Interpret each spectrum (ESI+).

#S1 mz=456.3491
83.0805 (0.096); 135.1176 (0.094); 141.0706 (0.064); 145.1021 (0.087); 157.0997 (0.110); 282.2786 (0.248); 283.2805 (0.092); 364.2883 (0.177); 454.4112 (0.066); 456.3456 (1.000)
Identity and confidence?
Ion formula probably C29H46NO3+. A better scan would help confirm this. RT 5.8 min.

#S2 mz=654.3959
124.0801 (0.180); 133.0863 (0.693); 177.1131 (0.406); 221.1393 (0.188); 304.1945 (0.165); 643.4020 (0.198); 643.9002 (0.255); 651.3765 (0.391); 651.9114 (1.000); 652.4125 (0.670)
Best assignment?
Fragments with one fitting formula: 133.0863 C6H13O3+. RT 5.8 min.

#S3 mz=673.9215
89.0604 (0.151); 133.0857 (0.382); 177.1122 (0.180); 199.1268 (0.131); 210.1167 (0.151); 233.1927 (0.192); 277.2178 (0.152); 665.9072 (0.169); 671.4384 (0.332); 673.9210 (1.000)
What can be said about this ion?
Fragments with one fitting formula: 133.0857 C6H13O3+. RT 5.8 min.
